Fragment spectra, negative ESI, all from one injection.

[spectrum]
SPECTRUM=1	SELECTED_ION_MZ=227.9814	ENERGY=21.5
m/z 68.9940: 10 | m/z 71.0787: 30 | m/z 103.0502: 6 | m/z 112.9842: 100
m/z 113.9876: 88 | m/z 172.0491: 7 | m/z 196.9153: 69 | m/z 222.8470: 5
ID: Reads as inorganic or metal-containing ion. (p = 0.80). Elutes at 36.4 min.

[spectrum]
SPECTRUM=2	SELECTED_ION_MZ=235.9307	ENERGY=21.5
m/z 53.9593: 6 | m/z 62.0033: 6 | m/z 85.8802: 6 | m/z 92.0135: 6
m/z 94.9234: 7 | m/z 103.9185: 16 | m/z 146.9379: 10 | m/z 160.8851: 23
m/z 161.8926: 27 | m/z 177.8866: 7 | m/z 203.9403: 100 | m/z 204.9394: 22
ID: Reads as inorganic or metal-containing ion. (p = 0.80) The spectrum may be mixed. Elutes at 36.4 min.

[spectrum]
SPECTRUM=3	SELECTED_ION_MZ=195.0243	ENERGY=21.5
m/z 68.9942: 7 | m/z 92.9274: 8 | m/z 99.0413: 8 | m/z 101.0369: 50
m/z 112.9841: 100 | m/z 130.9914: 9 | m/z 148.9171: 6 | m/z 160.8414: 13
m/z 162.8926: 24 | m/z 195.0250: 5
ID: Reads as inorganic or metal-containing ion. (p = 0.80) The spectrum may be mixed. Elutes at 36.4 min.

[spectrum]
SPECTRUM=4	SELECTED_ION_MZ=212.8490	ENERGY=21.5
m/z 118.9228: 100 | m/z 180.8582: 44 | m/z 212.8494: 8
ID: Reads as inorganic or metal-containing ion. (p = 0.80) The spectrum may be mixed. Elutes at 36.5 min.

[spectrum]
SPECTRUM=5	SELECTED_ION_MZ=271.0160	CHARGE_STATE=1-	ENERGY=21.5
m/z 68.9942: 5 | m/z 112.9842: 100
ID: Reads as inorganic or metal-containing ion. (p = 0.80). Elutes at 36.4 min.

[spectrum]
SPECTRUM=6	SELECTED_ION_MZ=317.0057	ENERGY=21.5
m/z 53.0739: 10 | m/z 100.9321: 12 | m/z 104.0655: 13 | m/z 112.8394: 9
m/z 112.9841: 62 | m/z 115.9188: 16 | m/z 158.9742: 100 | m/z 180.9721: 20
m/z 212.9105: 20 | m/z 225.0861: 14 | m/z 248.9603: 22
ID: Reads as inorganic or metal-containing ion. (p = 0.80). Elutes at 36.4 min.

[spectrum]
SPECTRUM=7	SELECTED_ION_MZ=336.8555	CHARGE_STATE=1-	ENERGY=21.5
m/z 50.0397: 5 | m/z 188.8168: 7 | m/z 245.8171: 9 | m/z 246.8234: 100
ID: Reads as inorganic or metal-containing ion. (p = 0.65). Elutes at 36.4 min.

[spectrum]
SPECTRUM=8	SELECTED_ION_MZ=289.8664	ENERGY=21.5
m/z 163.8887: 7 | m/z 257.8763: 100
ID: Reads as inorganic or metal-containing ion. A better scan would help confirm this. (p = 0.78). Elutes at 36.4 min.

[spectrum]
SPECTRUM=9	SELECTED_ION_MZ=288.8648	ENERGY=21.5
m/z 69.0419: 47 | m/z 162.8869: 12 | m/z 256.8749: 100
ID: Reads as inorganic or metal-containing ion. A better scan would help confirm this. (p = 0.78). Elutes at 36.4 min.

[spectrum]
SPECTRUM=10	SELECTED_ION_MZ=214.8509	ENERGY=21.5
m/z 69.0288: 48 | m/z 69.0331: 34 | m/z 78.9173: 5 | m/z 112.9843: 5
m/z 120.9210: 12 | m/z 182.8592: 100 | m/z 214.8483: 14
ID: Reads as inorganic or metal-containing ion. A better scan would help confirm this. (p = 0.78) The spectrum may be mixed. Elutes at 36.5 min.

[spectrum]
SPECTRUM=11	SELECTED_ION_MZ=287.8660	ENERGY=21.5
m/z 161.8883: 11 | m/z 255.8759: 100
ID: Reads as inorganic or metal-containing ion. A better scan would help confirm this. (p = 0.78). Elutes at 36.4 min.

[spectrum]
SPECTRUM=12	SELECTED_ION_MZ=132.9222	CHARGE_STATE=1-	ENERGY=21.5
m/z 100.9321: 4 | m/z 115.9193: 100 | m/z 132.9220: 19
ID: Reads as inorganic or metal-containing ion. A better scan would help confirm this. (p = 0.77). Elutes at 36.4 min.

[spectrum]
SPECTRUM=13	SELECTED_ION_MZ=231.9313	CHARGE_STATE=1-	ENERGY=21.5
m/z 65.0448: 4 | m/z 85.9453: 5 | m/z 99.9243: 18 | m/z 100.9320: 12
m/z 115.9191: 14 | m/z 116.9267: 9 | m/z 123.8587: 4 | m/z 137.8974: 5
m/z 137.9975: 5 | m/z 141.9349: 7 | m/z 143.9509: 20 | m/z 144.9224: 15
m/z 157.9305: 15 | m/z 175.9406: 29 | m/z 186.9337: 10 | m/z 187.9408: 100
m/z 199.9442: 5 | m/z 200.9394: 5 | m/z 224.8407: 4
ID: Reads as inorganic or metal-containing ion. (p = 0.80). Elutes at 36.4 min.

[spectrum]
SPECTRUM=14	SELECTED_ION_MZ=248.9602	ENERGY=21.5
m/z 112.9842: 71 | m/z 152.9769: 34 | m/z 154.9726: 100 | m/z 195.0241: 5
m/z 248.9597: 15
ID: Reads as inorganic or metal-containing ion. (p = 0.80). Elutes at 36.4 min.

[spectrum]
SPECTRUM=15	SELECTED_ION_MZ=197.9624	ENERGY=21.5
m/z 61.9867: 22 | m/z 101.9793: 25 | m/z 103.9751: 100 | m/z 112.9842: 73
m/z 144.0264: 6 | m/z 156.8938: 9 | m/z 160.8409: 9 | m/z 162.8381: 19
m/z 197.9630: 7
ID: Reads as inorganic or metal-containing ion. (p = 0.80). Elutes at 36.4 min.

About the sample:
Source: Solanum lycopersicum
Instrument: Thermo Q Exactive Plus Orbitrap
Preparation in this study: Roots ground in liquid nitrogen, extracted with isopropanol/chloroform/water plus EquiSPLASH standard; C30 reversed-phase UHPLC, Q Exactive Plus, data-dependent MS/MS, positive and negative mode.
Strain: Moneymaker
Material: roots
Treatment: control (no waterlogging)
Method: C30 reversed phase, negative mode
Extract: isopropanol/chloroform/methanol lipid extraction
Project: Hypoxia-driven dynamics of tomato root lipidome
